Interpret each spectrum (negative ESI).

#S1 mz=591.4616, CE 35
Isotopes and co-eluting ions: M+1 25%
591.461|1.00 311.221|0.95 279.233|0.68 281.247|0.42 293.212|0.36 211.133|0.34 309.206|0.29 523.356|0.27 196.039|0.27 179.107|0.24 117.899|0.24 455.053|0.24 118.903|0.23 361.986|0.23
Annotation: [M-H]- of C36H64O6; probably CCCCCCCCC=CCCCCCCC(OC(=O)CCCCCCCC=CCCCCCCCC(=O)O)C(=O)O or a near isomer. Elutes at 3.0 min.
Assigned peaks: 179.107 C11H15O2-; 211.133 C12H19O3-; 279.233 C18H31O2-; 281.247 C18H33O2-; 293.212 C18H29O3-; 309.206 C18H29O4-; 311.221 C18H31O4-; 591.461 precursor
Ranked candidates for C36H64O6 [M-H]-: CCCCCCCCC=CCCCCCCC(OC(=O)CCCCCCCC=CCCCCCCCC(=O)O)C(=O)O 72%; something else 28%

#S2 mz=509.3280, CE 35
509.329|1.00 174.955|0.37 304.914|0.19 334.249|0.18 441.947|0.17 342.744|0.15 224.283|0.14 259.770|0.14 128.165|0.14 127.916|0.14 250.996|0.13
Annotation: The ion is C29H49O5S-. A better scan would help confirm this. Some main peaks are unassigned, so the spectrum may be mixed. The spectrum may be mixed. Elutes at 3.0 min.

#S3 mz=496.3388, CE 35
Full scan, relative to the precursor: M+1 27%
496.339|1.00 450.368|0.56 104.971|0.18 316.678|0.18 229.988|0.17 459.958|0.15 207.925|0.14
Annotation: Best ion formula, uncertain: C24H51NO7P-. A better scan would help confirm this. Some main peaks are unassigned, so the spectrum may be mixed. Elutes at 3.0 min.

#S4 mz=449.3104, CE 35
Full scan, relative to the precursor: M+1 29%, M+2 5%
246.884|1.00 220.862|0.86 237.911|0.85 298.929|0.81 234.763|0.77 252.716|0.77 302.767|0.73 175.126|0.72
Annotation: The ion is C27H45O3S-. This ion alone may not settle the call. Some main peaks are unassigned, so the spectrum may be mixed. Elutes at 3.0 min.

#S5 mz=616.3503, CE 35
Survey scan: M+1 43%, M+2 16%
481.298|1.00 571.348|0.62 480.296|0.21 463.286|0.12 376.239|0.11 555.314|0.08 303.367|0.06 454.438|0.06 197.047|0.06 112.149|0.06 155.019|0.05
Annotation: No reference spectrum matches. Ranked ion formulas (unconfirmed): C34H50NO9- 0.14. Elutes at 3.0 min.

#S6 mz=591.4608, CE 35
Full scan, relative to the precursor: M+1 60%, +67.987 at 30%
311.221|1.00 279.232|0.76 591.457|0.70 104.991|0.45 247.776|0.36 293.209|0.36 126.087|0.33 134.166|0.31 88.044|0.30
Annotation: Best ion formula, uncertain: C36H63O6-. A better scan would help confirm this. Elutes at 3.0 min.
Assigned peaks: 279.232 C18H31O2-; 293.209 C18H29O3-; 311.221 C18H31O4-; 591.457 precursor

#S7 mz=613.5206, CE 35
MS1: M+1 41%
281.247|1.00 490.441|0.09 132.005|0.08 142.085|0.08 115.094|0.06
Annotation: Best ion formula, uncertain: C40H69O4-. Elutes at 3.0 min.
Assigned peaks: 281.247 C18H33O2-

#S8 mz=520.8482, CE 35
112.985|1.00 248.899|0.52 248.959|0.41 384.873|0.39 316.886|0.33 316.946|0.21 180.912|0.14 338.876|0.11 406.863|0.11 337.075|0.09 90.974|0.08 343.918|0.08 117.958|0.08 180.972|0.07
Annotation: Reads as inorganic or metal-containing ion. The spectrum may be mixed. Elutes at 3.1 min.

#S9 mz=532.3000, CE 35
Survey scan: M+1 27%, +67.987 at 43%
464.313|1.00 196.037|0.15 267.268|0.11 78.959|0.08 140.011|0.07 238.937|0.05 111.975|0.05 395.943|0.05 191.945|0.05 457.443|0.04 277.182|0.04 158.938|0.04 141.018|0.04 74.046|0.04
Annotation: Tentatively the lipid LPE O-18:1 (C23H48NO6P, [M-H+HCOONa]-). This ion alone may not settle the call. Elutes at 3.1 min.
Assigned peaks: 78.959 O3P-; 141.018 C6H5O4-; 267.268 C18H35O-

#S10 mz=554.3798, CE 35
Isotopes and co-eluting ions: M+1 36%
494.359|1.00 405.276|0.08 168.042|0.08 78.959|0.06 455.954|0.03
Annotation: Tentatively the lipid LPC O-18:0 (C26H56NO6P, [M+HCOO]-). Elutes at 3.1 min.
Assigned peaks: 78.959 O3P-; 168.042 C4H11NO4P-; 405.276 C21H42O5P-; 494.359 C25H53NO6P-

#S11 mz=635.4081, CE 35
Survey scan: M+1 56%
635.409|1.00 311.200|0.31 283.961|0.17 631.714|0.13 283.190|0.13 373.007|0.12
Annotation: [M-H]- of C43H56O4; a weak lead is CC(C)(C)c1ccc(O)c(Cc2cc(C(C)(C)C)cc(Cc3cc(C(C)(C)C)cc(Cc4cc(C(C)(C)C)ccc4O)c3O)c2O)c1 or something close to it. Class: Benzene and substituted derivatives. A better scan would help confirm this. Elutes at 3.1 min.
Assigned peaks: 283.190 C16H27O4-; 311.200 C21H27O2-; 635.409 precursor
Ranked candidates for C43H56O4 [M-H]-: CC(C)(C)c1ccc(O)c(Cc2cc(C(C)(C)C)cc(Cc3cc(C(C)(C)C)cc(Cc4cc(C(C)(C)C)ccc4O)c3O)c2O)c1 33%; CC(C)(C)c1cc(Cc2ccc(O)c(C(C)(C)C)c2)c(O)c(Cc2cc(C(C)(C)C)cc(Cc3ccc(O)c(C(C)(C)C)c3)c2O)c1 6%; CC(C)(C)c1cc(Cc2cc(Cc3cc(Cc4ccc(O)c(C(C)(C)C)c4)cc(C(C)(C)C)c3O)c(O)c(C(C)(C)C)c2)ccc1O 3%; something else 58%

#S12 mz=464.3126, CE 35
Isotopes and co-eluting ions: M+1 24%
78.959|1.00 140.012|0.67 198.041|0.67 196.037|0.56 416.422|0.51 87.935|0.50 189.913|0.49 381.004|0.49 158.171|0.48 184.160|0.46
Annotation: The ion is C23H47NO6P-. A better scan would help confirm this. Some main peaks are unassigned, so the spectrum may be mixed. Elutes at 3.1 min.

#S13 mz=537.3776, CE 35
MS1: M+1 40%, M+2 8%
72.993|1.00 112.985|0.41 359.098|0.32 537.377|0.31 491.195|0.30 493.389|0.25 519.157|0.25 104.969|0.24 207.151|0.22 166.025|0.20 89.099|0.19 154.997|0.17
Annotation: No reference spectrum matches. No formula scored well. Neutral losses: CO2 to 493.389. Elutes at 3.1 min.

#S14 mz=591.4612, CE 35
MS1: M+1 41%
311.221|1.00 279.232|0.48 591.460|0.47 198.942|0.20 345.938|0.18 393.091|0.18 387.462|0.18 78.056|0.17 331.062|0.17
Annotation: Best ion formula, uncertain: C36H63O6-. Elutes at 3.1 min.
Assigned peaks: 279.232 C18H31O2-; 311.221 C18H31O4-; 591.460 precursor

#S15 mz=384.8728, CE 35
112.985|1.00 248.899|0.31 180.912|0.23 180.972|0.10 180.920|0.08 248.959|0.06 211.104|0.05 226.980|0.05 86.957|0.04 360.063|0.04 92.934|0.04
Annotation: Reads as inorganic or metal-containing ion. The spectrum may be mixed. Elutes at 3.1 min.

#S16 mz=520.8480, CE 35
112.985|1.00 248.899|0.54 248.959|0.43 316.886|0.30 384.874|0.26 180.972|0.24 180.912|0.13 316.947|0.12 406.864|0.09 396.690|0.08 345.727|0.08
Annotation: Reads as inorganic or metal-containing ion. The spectrum may be mixed. Elutes at 3.1 min.

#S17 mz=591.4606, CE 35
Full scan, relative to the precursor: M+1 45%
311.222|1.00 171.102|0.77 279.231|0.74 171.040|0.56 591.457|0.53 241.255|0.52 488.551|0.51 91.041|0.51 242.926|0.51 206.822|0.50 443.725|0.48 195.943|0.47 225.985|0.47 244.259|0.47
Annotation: Best ion formula, uncertain: C36H63O6-. A better scan would help confirm this. Some main peaks are unassigned, so the spectrum may be mixed. Elutes at 3.2 min.

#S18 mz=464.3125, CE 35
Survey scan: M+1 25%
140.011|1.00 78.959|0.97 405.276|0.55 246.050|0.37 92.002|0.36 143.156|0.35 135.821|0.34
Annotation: Best ion formula, uncertain: C23H47NO6P-. Elutes at 3.2 min.
Assigned peaks: 78.959 O3P-; 140.011 C2H7NO4P-; 405.276 C21H42O5P-

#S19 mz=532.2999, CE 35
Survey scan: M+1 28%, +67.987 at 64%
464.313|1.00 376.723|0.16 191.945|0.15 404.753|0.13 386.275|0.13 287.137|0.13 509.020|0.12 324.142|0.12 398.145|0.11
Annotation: Tentatively the lipid LPE O-18:1 (C23H48NO6P, [M-H+HCOONa]-). This ion alone may not settle the call. Elutes at 3.2 min.
Assigned peaks: 287.137 C12H25NaO4P-

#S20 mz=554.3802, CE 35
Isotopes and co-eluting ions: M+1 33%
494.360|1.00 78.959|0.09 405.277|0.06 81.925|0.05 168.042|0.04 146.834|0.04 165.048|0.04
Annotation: Tentatively the lipid LPC O-18:0 (C26H56NO6P, [M+HCOO]-). Elutes at 3.2 min.
Assigned peaks: 78.959 O3P-; 168.042 C4H11NO4P-; 405.277 C21H42O5P-; 494.360 C25H53NO6P-

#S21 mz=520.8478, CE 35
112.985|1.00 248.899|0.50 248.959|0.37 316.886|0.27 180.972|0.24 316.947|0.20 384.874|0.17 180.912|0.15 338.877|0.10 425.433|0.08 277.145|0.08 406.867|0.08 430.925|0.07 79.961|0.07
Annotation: Reads as inorganic or metal-containing ion. The spectrum may be mixed. Elutes at 3.2 min.

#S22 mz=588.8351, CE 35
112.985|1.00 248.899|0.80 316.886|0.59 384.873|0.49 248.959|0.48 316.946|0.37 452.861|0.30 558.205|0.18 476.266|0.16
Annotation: Reads as inorganic or metal-containing ion. The spectrum may be mixed. Elutes at 3.2 min.

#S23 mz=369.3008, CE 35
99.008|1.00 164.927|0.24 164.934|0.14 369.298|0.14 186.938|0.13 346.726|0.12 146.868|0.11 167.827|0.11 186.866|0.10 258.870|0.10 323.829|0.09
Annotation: Ion C22H41O4-, likely [M-H]- of C22H42O4; structure open. A better scan would help confirm this. The spectrum may be mixed. Elutes at 3.2 min.
Assigned peaks: 99.008 C4H3O3-; 369.298 precursor
Ranked candidates for C22H42O4 [M-H]-: 4-octadecoxy-4-oxobutanoic acid, CCCCCCCCCCCCCCCCCCOC(=O)CCC(=O)O 32%; 4-(16-methylheptadecoxy)-4-oxobutanoic acid, CC(C)CCCCCCCCCCCCCCCOC(=O)CCC(=O)O 13%; something else 55%

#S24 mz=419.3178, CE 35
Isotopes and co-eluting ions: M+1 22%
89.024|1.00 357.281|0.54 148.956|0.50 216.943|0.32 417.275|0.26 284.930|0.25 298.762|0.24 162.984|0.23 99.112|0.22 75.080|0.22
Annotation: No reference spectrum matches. No formula scored well. Elutes at 3.2 min.

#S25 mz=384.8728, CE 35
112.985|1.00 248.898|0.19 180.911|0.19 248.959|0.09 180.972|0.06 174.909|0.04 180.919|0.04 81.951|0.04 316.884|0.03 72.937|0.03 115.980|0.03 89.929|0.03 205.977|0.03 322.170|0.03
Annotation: Reads as inorganic or metal-containing ion. The spectrum may be mixed. Elutes at 3.2 min.

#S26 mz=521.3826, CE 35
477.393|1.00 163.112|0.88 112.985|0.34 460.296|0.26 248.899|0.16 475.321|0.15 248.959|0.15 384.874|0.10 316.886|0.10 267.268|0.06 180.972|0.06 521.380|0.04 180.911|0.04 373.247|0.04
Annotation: Best ion formula, uncertain: C31H53O6-. The spectrum may be mixed. Elutes at 3.2 min.
Assigned peaks: 163.112 C11H15O-; 267.268 C18H35O-; 477.393 C30H53O4-; 521.380 precursor

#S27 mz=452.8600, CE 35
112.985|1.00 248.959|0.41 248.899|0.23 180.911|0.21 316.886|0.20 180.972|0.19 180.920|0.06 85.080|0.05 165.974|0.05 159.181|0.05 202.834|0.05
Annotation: Reads as inorganic or metal-containing ion. The spectrum may be mixed. Elutes at 3.2 min.

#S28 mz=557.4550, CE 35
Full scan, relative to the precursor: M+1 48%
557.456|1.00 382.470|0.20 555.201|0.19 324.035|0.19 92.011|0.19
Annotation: Best ion formula, uncertain: C36H61O4-. A better scan would help confirm this. Elutes at 3.2 min.

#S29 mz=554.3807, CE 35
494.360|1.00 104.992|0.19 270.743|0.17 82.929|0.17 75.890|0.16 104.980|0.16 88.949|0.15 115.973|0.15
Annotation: The ion is C27H57NO8P-. A better scan would help confirm this. Some main peaks are unassigned, so the spectrum may be mixed. The spectrum may be mixed. Elutes at 3.2 min.

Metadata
Species: Homo sapiens
Mass spectrometer: Obitrap ID-X Tribrid
Method: HILIC, negative ESI, metabolomics
Clinical group: deceased body donor
Decomposition stage: Fresh
Material: tibial bone
Time: 2-10 days (fresh, pre-placement)
Title: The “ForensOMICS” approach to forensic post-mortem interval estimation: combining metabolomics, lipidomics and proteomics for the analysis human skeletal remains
